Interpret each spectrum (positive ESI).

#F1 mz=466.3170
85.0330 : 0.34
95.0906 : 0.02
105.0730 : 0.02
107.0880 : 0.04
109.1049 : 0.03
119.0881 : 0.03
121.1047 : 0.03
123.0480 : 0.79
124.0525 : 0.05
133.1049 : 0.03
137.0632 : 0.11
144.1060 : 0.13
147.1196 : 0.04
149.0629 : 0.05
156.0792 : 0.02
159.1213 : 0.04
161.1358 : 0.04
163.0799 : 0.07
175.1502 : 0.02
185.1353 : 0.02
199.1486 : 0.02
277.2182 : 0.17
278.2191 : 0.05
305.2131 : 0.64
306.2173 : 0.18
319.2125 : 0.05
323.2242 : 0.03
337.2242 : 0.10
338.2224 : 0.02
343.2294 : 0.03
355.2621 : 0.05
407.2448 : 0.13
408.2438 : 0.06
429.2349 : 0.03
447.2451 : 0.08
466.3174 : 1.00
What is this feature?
Composition C26H44NO6+; not identified further. Retention time: 317 s.

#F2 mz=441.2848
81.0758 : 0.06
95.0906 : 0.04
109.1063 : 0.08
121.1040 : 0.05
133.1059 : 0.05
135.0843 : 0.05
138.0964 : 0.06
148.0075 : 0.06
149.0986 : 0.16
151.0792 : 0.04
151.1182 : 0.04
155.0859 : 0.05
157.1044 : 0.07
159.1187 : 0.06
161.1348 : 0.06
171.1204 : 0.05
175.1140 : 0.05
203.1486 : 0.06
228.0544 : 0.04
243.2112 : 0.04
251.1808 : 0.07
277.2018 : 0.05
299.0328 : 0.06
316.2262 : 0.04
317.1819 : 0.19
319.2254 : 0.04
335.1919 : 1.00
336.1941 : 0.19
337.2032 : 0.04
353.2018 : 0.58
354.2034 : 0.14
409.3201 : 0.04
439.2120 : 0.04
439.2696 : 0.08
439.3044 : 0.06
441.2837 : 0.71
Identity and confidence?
No confident formula. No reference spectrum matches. Retention time: 327 s.

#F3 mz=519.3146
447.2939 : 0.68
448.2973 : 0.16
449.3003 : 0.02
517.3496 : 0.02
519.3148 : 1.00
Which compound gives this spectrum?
Ion C24H48NaO10+, likely [M+Na]+ of C24H48O10; structure open. Likely class: Carboxylic acids and derivatives. Retention time: 310 s.
Candidates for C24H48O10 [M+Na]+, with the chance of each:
- CC(O)COC(C)COC(C)COC(C)COC(C)COC(C)COC(C)COCCC(=O)O 0.22
- CC(O)COC(C)COC(C)COC(C)COC(C)COC(C)COC(C)COC(C)C(=O)O (in silico) 0.04
- CCCCCCCOCCOCCOCCOCCOCCOCCOCCOCCC(=O)O 0.03
- CC(CO)OCC(C)OCC(C)OCC(C)OCC(C)OCC(C)OCC(C)OCCC(=O)O (in silico) 0.03
- something else 0.68
Peaks:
- m/z 519.3148 precursor
- m/z 447.2939 C21H44NaO8+ (C3H4O2 lost)

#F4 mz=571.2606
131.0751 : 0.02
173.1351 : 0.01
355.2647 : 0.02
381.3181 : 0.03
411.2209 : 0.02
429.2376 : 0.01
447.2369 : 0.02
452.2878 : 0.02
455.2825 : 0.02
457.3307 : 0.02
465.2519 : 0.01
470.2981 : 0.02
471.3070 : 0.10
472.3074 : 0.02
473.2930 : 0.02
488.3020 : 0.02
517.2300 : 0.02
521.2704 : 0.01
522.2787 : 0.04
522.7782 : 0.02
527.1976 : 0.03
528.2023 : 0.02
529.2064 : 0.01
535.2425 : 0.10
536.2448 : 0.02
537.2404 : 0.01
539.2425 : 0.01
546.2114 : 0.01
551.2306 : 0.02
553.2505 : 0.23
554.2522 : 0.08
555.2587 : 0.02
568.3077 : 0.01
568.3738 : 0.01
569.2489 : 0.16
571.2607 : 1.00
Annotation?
Precursor loses H2O to 553.2505, 2 H2O to 535.2425. No confident formula. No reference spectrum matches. Retention time: 298 s.

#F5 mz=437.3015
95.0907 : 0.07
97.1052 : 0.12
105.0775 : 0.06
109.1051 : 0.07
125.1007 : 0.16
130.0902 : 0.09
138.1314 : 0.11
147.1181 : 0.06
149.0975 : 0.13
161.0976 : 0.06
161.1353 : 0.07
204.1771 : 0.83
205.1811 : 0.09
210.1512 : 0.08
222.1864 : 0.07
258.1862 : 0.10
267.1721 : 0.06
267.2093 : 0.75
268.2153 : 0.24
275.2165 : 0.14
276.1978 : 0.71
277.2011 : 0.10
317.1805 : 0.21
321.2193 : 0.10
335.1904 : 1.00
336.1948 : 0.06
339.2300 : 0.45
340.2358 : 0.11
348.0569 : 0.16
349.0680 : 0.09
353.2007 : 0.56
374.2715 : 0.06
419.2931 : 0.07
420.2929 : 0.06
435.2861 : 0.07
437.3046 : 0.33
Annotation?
No confident formula. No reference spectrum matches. Retention time: 325 s.

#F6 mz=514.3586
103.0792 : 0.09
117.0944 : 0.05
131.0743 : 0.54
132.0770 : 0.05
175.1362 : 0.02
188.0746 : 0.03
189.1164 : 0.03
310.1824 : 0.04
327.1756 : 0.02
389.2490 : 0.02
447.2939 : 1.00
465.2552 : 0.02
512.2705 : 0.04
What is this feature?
Best ion formula, uncertain: C24H52NO10+. A better scan would help confirm this. Retention time: 309 s.

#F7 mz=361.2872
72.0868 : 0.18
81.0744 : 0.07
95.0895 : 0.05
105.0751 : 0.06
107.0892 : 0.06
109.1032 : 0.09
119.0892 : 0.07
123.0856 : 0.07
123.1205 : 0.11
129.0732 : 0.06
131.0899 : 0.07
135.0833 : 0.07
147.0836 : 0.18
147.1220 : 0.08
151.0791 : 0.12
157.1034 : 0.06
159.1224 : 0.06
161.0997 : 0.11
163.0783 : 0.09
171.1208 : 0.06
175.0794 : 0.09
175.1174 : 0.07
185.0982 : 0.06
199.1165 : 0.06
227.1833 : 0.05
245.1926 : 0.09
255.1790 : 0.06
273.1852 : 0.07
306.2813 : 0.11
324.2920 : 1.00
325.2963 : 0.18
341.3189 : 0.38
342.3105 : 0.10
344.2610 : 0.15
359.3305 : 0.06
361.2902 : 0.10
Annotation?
Best ion formula, uncertain: C22H37N2O2+. A better scan would help confirm this. Some main peaks are unassigned, so the spectrum may be mixed. Retention time: 307 s.

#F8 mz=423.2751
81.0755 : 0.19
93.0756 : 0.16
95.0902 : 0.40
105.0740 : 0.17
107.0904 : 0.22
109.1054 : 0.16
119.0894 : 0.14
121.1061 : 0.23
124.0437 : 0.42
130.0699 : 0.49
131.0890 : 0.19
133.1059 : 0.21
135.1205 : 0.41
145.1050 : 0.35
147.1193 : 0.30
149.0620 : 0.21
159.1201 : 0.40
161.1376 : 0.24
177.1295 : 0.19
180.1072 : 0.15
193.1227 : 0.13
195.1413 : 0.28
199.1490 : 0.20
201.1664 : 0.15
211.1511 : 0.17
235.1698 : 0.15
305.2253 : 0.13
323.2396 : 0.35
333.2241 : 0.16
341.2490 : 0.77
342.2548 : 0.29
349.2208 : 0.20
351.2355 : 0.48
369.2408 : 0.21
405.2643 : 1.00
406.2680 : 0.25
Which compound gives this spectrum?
Composition C24H39O6+; not identified further. A better scan would help confirm this. Retention time: 318 s.

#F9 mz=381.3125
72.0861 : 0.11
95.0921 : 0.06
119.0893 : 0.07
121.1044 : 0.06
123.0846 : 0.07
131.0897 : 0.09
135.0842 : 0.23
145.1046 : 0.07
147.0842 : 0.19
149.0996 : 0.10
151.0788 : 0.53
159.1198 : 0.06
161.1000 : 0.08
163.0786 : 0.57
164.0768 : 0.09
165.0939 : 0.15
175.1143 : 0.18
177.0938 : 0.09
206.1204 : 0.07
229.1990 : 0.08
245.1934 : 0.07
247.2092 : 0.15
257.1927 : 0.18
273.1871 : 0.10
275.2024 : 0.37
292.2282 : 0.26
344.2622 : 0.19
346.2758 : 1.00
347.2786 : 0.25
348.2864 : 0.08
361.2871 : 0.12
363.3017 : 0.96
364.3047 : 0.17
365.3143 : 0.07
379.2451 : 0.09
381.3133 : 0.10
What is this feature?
Best ion formula, uncertain: C22H41N2O3+. A better scan would help confirm this. Some main peaks are unassigned, so the spectrum may be mixed. Retention time: 317 s.

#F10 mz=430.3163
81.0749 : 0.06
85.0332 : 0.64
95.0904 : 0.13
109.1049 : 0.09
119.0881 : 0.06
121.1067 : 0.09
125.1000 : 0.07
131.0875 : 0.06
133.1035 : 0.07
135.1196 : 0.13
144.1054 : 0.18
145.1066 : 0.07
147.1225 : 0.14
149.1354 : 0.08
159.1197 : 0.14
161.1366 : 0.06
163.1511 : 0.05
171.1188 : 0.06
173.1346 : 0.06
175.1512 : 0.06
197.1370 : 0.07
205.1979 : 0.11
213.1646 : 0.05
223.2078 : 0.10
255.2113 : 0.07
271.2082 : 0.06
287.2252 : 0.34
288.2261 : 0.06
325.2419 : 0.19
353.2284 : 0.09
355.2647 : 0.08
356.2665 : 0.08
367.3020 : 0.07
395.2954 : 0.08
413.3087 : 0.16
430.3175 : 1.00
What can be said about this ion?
Best ion formula, uncertain: C23H44NO6+. A better scan would help confirm this. Retention time: 323 s.

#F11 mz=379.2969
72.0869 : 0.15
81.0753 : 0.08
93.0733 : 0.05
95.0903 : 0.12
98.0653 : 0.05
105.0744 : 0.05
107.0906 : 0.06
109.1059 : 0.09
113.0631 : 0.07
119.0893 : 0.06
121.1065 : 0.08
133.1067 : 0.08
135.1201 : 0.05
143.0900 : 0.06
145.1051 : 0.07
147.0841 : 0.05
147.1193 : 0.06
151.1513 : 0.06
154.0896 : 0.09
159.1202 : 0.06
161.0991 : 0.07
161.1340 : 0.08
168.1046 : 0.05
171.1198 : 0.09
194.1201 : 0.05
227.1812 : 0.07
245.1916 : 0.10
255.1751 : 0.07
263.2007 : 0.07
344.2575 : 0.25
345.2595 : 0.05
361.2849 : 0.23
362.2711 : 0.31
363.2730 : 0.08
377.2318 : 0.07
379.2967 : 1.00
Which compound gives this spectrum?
Best ion formula, uncertain: C22H39N2O3+. Retention time: 297 s.

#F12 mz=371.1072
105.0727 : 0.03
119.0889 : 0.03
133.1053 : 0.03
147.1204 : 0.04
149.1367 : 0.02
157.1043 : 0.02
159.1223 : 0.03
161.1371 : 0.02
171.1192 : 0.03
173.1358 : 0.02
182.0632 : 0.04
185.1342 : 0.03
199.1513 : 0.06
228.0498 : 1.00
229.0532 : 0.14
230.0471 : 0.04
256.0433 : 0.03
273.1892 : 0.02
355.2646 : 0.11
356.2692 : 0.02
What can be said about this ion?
Best ion formula, uncertain: C19H19N2O4S+. Retention time: 297 s.
Peaks:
- m/z 230.0471 C12H8NO4+ (C7H11NS lost)
- m/z 228.0498 C13H10NOS+ (C6H9NO3 lost)

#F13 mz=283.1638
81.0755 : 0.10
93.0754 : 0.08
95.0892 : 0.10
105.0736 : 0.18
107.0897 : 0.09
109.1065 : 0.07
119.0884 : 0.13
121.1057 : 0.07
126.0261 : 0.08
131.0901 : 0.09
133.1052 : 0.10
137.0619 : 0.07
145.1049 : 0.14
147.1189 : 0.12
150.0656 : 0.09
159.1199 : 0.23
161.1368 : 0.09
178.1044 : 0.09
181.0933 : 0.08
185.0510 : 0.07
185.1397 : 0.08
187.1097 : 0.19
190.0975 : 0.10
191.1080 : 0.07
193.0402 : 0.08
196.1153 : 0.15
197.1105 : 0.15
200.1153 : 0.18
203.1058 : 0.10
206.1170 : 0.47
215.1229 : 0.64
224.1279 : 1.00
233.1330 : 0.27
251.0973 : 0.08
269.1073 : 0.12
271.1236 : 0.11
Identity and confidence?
No confident formula. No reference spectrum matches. Retention time: 304 s.

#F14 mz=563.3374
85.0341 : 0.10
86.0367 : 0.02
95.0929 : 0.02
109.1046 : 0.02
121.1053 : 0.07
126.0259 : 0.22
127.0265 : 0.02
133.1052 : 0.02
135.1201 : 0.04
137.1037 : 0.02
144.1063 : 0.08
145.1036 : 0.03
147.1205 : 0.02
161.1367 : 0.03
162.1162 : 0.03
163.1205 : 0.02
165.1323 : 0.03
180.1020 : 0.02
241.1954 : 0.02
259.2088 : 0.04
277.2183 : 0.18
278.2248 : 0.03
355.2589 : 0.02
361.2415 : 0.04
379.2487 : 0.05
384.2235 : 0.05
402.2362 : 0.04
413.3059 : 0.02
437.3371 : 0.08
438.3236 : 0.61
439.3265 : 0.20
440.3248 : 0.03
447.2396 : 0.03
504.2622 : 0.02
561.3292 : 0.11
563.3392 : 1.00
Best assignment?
Best ion formula, uncertain: C27H51N2O8S+. Retention time: 306 s.
Candidates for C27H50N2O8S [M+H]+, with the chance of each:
- C[N+](C)(C)CC(CC(=O)[O-])OC(=O)CCCCCCCC=CCCCCCCCC(=O)NCCS(=O)(=O)O (in silico) 0.18
- something else 0.82
Peaks:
- m/z 563.3392 precursor
- m/z 438.3236 C25H44NO5+ (C2H7NO3S lost)
- m/z 413.3059 C22H41N2O5+ (C5H10O3S lost)
- m/z 402.2362 C20H36NO5S+ (C7H15NO3 lost)
- m/z 384.2235 C20H34NO4S+ (C7H17NO4 lost)
- m/z 361.2415 C19H37O4S+
- m/z 277.2183 C18H29O2+
- m/z 259.2088 C18H27O+
- m/z 241.1954 C18H25+
- m/z 161.1367 C9H21S+
- m/z 126.0259 C5H6N2S+•

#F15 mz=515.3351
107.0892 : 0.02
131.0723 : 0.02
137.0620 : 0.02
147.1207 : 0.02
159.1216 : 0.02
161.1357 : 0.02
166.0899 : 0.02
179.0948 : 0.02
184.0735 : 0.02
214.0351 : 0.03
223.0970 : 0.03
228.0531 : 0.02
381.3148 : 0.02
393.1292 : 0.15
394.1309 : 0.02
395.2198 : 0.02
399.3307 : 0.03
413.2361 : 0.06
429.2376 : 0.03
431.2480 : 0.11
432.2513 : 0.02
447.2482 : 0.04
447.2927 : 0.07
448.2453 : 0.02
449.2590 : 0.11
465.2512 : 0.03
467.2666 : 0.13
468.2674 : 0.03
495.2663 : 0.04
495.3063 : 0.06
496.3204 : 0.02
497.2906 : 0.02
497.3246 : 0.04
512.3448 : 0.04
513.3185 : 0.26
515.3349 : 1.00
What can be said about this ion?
Precursor loses H2O to 497.3246. No confident formula. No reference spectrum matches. Retention time: 327 s.

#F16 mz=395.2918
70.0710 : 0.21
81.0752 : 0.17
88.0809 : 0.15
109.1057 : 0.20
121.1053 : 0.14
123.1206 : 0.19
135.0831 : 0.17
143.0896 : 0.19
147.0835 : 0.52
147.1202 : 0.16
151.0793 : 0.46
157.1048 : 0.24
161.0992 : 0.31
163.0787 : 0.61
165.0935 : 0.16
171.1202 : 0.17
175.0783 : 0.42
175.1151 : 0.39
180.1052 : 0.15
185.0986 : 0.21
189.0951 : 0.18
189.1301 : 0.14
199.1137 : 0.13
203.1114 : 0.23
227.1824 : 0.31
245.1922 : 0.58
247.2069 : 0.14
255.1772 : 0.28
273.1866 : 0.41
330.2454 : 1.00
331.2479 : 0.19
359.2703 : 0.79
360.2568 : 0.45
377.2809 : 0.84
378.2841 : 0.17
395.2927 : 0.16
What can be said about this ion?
Composition C22H39N2O4+; not identified further. A better scan would help confirm this. Some main peaks are unassigned, so the spectrum may be mixed. Retention time: 297 s.

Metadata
Source: Mus musculus
Mass spectrometer: impact
Study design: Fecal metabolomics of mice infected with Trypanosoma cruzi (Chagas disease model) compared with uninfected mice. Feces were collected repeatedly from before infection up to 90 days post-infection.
This injection: method: LC-MS C18 positive ESI, maXis Impact; health: Chagas disease (infected); latitude and longitude as deposited: 32.84 N, 117.26 W; infection phase: post; material: feces; treatment: Trypanosoma cruzi infection (CL+Luc); time: day 24 post-infection; extract: 50% methanol
Accession: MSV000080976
